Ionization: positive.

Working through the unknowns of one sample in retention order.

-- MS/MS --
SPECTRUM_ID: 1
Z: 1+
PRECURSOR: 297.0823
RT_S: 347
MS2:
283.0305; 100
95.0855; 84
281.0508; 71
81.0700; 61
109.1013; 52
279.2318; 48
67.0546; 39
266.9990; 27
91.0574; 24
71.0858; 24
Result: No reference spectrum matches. No confident formula. Fragments with one fitting formula: 95.0855 C7H11+, 81.0700 C6H9+, 71.0858 C5H11+, 67.0546 C5H7+.

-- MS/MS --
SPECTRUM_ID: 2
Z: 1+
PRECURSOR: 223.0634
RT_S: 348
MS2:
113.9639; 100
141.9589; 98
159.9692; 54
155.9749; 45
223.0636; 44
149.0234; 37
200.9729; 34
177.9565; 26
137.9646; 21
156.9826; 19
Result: Reads as inorganic or metal-containing ion. Estimated probability 0.80.

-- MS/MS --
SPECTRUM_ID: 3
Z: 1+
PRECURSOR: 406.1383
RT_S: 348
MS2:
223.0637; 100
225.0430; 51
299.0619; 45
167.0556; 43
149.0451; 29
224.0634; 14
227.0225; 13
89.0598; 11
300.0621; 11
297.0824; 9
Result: Reads as siloxane background ion. Estimated probability 0.95.

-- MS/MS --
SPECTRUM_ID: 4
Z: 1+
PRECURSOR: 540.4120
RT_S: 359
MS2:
103.0391; 100 "C4H7O3+"
57.0704; 39 "C4H9+"
71.0858; 37 "C5H11+"
89.0598; 29 "C4H9O2+"
133.0863; 27 "C6H13O3+"
103.0755; 24 "C5H11O2+"
85.1013; 23 "C6H13+"
87.0442; 16 "C4H7O2+"
341.1813; 10 "C14H29O9+"
345.2372; 9
Result: Tentatively CCCCCCCCCCCCCOCCOCCOCCOCCOCCOCCOCC(=O)O or a related isomer (C27H54O9, [M+NH4]+). Class: Carboxylic acids and derivatives. Estimated probability 0.66.
Structure candidates for C27H54O9 [M+NH4]+, most likely first: CCCCCCCCCCCCCOCCOCCOCCOCCOCCOCCOCC(=O)O 0.66; something else 0.34

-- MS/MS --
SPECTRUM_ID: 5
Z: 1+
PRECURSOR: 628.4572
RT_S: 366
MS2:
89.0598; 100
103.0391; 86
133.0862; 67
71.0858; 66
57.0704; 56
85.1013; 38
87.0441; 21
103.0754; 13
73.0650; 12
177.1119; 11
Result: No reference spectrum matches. No confident formula. Fragments with one fitting formula: 133.0862 C6H13O3+, 103.0754 C5H11O2+, 103.0391 C4H7O3+, 89.0598 C4H9O2+, 87.0441 C4H7O2+, 85.1013 C6H13+, 73.0650 C4H9O+, 71.0858 C5H11+, 57.0704 C4H9+. Commonly read as 133.0862 (polyethylene glycol unit), 89.0598 (polyethylene glycol unit), though other structures fit.

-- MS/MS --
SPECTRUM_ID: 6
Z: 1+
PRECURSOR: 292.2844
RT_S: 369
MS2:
107.0704; 100 "C4H11O3+"
89.0598; 73
57.0704; 53 "C4H9+"
71.0858; 45 "C5H11+"
85.1012; 24 "C6H13+"
275.2589; 16 "C16H35O3+"
257.2270; 14
59.0496; 11 "C3H7O+"
90.0632; 8
184.8894; 7
Result: Tentatively 2-(2-dodecoxyethoxy)ethanol, CCCCCCCCCCCCOCCOCCO or a related isomer (C16H34O3, [M+NH4]+). Class: Organooxygen compounds. Estimated probability 0.56.
Structure candidates for C16H34O3 [M+NH4]+, most likely first: 2-(2-dodecoxyethoxy)ethanol, CCCCCCCCCCCCOCCOCCO 0.56; something else 0.44

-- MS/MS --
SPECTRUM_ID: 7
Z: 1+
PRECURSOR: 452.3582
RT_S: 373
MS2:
385.1787; 100
89.0598; 83 "C4H9O2+"
133.0862; 68 "C6H13O3+"
71.0858; 67 "C5H11+"
57.0704; 62 "C4H9+"
103.0391; 61 "C4H7O3+"
85.1013; 38 "C6H13+"
103.0755; 28 "C5H11O2+"
239.1490; 22 "C10H23O6+"
386.1820; 21
Result: Likely formula C23H46O7 ([M+NH4]+, ion C23H50NO7+). Class: Carboxylic acids and derivatives. Estimated probability 0.96.
Structure candidates for C23H46O7 [M+NH4]+, most likely first: CCCCCCCCCCCCCOCCOCCOCCOCCOCC(=O)O 0.30; CCCCCCCCCCCCCOC(=O)COCCOCCOCCOCCO 0.18; something else 0.52

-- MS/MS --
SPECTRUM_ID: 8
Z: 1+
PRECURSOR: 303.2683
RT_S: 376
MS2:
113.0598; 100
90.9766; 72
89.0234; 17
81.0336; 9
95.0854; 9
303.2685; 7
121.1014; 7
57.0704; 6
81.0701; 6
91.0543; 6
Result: Best ion formula, uncertain: C21H35O+. Some main peaks are unassigned, so the spectrum may be mixed.

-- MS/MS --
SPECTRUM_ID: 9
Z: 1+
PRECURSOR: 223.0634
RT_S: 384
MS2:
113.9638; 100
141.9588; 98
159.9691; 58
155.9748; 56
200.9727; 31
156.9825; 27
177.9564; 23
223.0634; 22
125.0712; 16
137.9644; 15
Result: Reads as inorganic or metal-containing ion. Estimated probability 0.80.

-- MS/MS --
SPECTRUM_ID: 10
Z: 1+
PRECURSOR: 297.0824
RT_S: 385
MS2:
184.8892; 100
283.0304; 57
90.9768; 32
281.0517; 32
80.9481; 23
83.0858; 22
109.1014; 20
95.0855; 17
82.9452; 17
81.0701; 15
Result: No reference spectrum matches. No confident formula. Fragments with one fitting formula: 95.0855 C7H11+, 83.0858 C6H11+, 81.0701 C6H9+.

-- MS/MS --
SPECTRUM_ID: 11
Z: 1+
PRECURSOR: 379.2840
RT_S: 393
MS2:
113.0598; 100 "C6H9O2+"
95.0492; 78 "C6H7O+"
81.0337; 50 "C5H5O+"
95.0855; 43 "C7H11+"
67.0546; 42 "C5H7+"
81.0700; 39 "C6H9+"
121.1014; 35 "C9H13+"
184.8894; 32
93.0698; 30 "C7H9+"
107.9669; 29
Result: Best ion formula, uncertain: C23H39O4+. Estimated probability 0.51.
Structure candidates for C23H38O4 [M+H]+, most likely first: Persenone A, CCCCCC=CCC=CCCCCCC=CC(=O)CC(O)COC(C)=O 0.20; something else 0.80

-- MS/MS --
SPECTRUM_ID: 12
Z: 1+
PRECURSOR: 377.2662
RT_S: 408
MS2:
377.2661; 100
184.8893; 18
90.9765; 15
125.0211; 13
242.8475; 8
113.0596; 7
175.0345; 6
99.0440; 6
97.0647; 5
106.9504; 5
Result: Composition C21H38NaO4+; not identified further. This scan alone may not settle the call.

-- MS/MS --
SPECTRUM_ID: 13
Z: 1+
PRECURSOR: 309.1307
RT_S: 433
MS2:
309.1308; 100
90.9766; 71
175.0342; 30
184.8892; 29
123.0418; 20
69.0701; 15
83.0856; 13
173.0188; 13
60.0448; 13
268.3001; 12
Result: Best ion formula, uncertain: C14H22NaO6+. This ion alone may not settle the call.

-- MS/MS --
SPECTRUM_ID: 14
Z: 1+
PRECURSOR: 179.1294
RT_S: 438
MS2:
137.0825; 100 "C6H9N4+"
95.0604; 23 "C5H7N2+"
179.1293; 9 "C9H15N4+ (precursor)"
139.0981; 8 "C6H11N4+"
138.0858; 8
136.0873; 8 "C7H10N3+"
138.1029; 7 "C7H12N3+"
97.0761; 6 "C5H9N2+"
120.0557; 6 "C6H6N3+"
161.0823; 6
Result: Likely formula C9H14N4 ([M+H]+, ion C9H15N4+). Estimated probability 0.71.

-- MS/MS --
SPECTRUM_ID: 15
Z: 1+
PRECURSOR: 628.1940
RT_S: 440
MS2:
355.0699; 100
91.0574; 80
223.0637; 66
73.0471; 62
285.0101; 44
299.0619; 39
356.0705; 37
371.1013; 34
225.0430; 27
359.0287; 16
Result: Reads as siloxane background ion. Estimated probability 0.95.
